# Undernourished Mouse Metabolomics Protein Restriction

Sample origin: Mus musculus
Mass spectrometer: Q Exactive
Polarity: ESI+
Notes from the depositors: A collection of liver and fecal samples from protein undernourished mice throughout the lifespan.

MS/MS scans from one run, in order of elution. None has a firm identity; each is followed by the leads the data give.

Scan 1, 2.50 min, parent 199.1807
55.0545	187 C4H7+,
55.9347	320,
57.0701	126 C4H9+,
69.0699	263 C5H9+,
72.0444	127 C3H6NO+,
74.0964	999 C4H12N+,
83.0855	112 C6H11+,
89.9399	77,
100.0759	301 C5H10NO+,
111.1170	124 C8H15+,
125.0033	76,
128.9507	568,
135.9453	163,
146.9621	300,
153.9560	112,
158.9613	117,
176.9721	169,
199.1808	374 C11H23N2O+ (precursor)
-> Tentative composition C11H23N2O+.
Possible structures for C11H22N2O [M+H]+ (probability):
  3-cyclohexyl-1,1-diethylurea, CCN(CC)C(=O)NC1CCCCC1, p=0.35
  other, p=0.65

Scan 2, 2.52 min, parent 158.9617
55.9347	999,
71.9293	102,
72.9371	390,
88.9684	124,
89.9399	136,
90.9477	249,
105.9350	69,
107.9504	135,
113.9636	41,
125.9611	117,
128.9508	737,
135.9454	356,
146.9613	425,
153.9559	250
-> Likely inorganic or metal-containing ion.

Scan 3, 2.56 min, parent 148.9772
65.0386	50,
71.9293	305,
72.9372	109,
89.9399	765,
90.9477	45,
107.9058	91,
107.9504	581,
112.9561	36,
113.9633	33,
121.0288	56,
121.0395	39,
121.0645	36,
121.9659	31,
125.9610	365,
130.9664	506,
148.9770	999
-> Likely inorganic or metal-containing ion.

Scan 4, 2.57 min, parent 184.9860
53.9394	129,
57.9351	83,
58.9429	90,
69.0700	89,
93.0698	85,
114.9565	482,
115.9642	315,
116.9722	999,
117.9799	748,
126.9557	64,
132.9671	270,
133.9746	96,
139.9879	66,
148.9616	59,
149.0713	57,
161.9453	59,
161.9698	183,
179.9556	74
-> Likely inorganic or metal-containing ion.

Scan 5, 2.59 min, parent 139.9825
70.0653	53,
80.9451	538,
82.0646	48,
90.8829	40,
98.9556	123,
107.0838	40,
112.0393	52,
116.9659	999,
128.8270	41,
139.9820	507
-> Likely inorganic or metal-containing ion.

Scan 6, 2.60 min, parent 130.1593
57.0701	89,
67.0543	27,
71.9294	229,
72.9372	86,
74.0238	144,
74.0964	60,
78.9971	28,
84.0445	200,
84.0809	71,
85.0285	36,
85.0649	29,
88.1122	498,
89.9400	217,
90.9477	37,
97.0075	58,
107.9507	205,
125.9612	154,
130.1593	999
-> Ion formula C8H20N+; adduct and structure open.

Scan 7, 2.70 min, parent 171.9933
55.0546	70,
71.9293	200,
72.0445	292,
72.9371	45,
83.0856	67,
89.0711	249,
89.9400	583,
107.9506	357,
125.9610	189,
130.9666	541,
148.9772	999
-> Likely inorganic or metal-containing ion.

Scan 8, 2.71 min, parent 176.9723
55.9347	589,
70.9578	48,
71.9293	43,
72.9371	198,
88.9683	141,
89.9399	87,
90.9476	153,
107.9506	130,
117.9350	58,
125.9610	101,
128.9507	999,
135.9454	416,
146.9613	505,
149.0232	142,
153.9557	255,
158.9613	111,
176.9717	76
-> Likely inorganic or metal-containing ion.

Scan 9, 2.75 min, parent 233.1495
56.0497	109 C3H6N+,
58.0653	101 C3H8N+,
60.9542	49,
74.0600	999 C3H8NO+,
86.0964	238 C5H12N+,
107.1408	49,
132.1018	180 C6H14NO2+,
148.1120	90,
168.9895	56,
187.0505	119,
187.1438	97 C9H19N2O2+,
189.2354	51,
215.0798	54,
215.1397	88 C10H19N2O3+,
233.1500	201 C10H21N2O4+ (precursor)
-> Likely formula C10H20N2O4 ([M+H]+, ion C10H21N2O4+).
Possible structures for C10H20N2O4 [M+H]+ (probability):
  Threonylleucine, CC(C)CC(NC(=O)C(N)C(C)O)C(=O)O, p=0.30
  Thr-Ile, CCC(C)C(NC(=O)C(N)C(C)O)C(=O)O, p=0.10
  other, p=0.60

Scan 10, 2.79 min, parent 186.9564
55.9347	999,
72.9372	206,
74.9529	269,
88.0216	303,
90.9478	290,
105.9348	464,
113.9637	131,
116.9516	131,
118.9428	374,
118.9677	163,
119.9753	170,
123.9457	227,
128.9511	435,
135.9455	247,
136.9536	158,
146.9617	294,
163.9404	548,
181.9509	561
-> Likely inorganic or metal-containing ion.

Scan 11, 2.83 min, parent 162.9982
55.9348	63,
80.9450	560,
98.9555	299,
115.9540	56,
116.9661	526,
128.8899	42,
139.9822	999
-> Likely inorganic or metal-containing ion.

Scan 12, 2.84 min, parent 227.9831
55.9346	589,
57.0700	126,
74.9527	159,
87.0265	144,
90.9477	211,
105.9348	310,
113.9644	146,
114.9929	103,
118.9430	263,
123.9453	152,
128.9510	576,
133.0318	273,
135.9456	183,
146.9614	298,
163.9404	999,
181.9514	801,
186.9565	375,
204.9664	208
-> Likely inorganic or metal-containing ion.

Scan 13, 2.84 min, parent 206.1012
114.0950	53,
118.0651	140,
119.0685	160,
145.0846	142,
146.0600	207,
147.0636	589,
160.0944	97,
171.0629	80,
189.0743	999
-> Ion formula C11H13N2O2+; adduct and structure open. The selected precursor is its M+1 isotope peak.

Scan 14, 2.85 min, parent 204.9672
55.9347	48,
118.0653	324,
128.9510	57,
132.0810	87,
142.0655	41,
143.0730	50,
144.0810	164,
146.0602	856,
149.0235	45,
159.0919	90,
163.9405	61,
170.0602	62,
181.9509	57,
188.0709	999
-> Likely inorganic or metal-containing ion. This scan alone may not settle the call.

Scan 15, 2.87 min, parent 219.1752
106.0653	116,
121.1011	61 C9H13+,
141.1388	47,
203.1430	274 C14H19O+,
219.1751	999 C15H23O+ (precursor)
-> Tentative composition C15H23O+.
Possible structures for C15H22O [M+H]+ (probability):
  2-[1-methyl-2,4-bis(prop-1-en-2-yl)cyclohexyl]ethenone, C=C(C)C1CCC(C)(C=C=O)C(C(=C)C)C1, p=0.35
  Turmerone, CC(C)=CC(=O)CC(C)C1=CCC(C)=CC1, p=0.05
  other, p=0.60

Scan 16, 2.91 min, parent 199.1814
55.0547	115 C4H7+,
55.9347	321,
69.0701	250 C5H9+,
72.0447	113 C3H6NO+,
72.9374	89,
74.0966	999 C4H12N+,
90.9480	73,
100.0759	190 C5H10NO+,
107.9503	71,
111.1172	95 C8H15+,
125.0034	73,
128.9512	427,
135.9460	178,
146.9619	283,
153.9564	110,
158.9617	112,
176.9728	138,
199.1815	387 C11H23N2O+ (precursor)
-> Likely formula C11H22N2O ([M+H]+, ion C11H23N2O+). Likely class: Organic carbonic acids and derivatives.
Possible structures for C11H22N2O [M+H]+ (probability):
  3-cyclohexyl-1,1-diethylurea, CCN(CC)C(=O)NC1CCCCC1, p=0.45
  other, p=0.55

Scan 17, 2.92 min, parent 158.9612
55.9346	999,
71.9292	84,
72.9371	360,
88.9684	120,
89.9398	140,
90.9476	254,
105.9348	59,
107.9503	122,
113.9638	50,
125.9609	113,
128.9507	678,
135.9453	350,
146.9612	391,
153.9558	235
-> Likely inorganic or metal-containing ion.

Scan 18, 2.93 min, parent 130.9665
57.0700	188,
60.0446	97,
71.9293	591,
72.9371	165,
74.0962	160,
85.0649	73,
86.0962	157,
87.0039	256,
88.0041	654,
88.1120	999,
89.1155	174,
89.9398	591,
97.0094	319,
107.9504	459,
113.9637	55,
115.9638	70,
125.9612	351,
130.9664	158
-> Likely inorganic or metal-containing ion.

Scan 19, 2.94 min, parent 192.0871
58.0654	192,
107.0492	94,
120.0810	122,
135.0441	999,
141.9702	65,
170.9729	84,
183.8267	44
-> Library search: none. No confident formula. Small ions: 58.0654 C3H8N+.

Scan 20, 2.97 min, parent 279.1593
57.0701	60 C4H9+,
121.0284	42 C7H5O2+,
149.0234	999 C8H5O3+,
173.0510	63,
201.0463	358,
219.0570	516
-> Likely formula C16H22O4 ([M+H]+, ion C16H23O4+). This scan alone may not settle the call.
Possible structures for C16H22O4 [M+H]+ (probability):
  Dibutyl phthalate, CCCCOC(=O)c1ccccc1C(=O)OCCCC, p=0.35
  Diisobutyl phthalate, CC(C)COC(=O)c1ccccc1C(=O)OCC(C)C, p=0.11
  O=C1CCC2(CC1)OOC1(O2)C2CC3CC(C2)CC1C3, p=0.10
  2-Methyl butyl propyl phthalate, CCCOC(=O)c1ccccc1C(=O)OCC(C)CC, p=0.03
  other, p=0.41

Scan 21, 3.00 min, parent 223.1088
120.0813	999 C8H10N+,
149.0240	325 C8H5O3+,
166.0869	362 C9H12NO2+,
177.0556	71 C10H9O3+,
177.1029	143 C10H13N2O+
-> Likely Glycyl-phenylalanine, NCC(=O)NC(Cc1ccccc1)C(=O)O or a close isomer (C11H14N2O3, [M+H]+).
Possible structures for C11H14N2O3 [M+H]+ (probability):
  Glycyl-phenylalanine, NCC(=O)NC(Cc1ccccc1)C(=O)O, p=0.90
  other, p=0.10

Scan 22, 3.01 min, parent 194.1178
58.0653	205 C3H8N+,
62.0659	41,
68.9230	38,
82.9330	56,
107.0491	128 C7H7O+,
120.0806	68 C8H10N+,
128.9507	51,
135.0439	961 C8H7O2+,
141.9704	88,
155.8239	48,
170.9728	110,
194.1175	999 C11H16NO2+ (precursor)
-> Tentatively (4-carboxyphenyl)methyl-trimethylazanium, C[N+](C)(C)Cc1ccc(C(=O)O)cc1 or a related isomer (C11H16NO2, [M]+).
Possible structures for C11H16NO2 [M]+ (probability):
  (4-carboxyphenyl)methyl-trimethylazanium, C[N+](C)(C)Cc1ccc(C(=O)O)cc1, p=0.49
  (3-carboxyphenyl)methyl-trimethylazanium, C[N+](C)(C)Cc1cccc(C(=O)O)c1, p=0.06
  other, p=0.45

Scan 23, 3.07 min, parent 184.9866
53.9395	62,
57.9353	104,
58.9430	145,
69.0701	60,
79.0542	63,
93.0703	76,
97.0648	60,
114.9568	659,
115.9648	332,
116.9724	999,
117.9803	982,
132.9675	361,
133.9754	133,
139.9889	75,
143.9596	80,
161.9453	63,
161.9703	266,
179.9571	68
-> Likely inorganic or metal-containing ion.

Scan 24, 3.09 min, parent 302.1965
62.0602	72 C2H8NO+,
81.0698	165 C6H9+,
84.0807	82 C5H10N+,
95.0857	48 C7H11+,
102.0914	999 C5H12NO+,
123.1172	230 C9H15+,
128.1071	60 C7H14NO+,
302.1964	750 C15H28NO5+ (precursor)
-> [M+H]+ of C15H27NO5; best candidate, uncertain: CC1(C)CC(OC(=O)CCC(=O)O)CC(C)(C)N1CCO.
Possible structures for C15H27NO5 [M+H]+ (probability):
  CC1(C)CC(OC(=O)CCC(=O)O)CC(C)(C)N1CCO, p=0.64
  CC1(C)CC(O)CC(C)(C)N1CCOC(=O)CCC(=O)O, p=0.05
  CCON1C(C)(C)CC(OC(=O)CCC(=O)O)CC1(C)C, p=0.04
  CC(O)N1C(C)(C)CC(OC(=O)CCC(=O)O)CC1(C)C, p=0.03
  other, p=0.24

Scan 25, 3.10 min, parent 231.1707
69.0700	85 C5H9+,
72.0808	156 C4H10N+,
86.0964	999 C5H12N+,
231.1705	100 C11H23N2O3+ (precursor)
-> Tentatively H-Ile-Val-OH, CCC(C)C(N)C(=O)NC(C(=O)O)C(C)C or a related isomer (C11H22N2O3, [M+H]+).
Possible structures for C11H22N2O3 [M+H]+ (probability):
  H-Ile-Val-OH, CCC(C)C(N)C(=O)NC(C(=O)O)C(C)C, p=0.52
  Leucylvaline, CC(C)CC(N)C(=O)NC(C(=O)O)C(C)C, p=0.06
  other, p=0.42
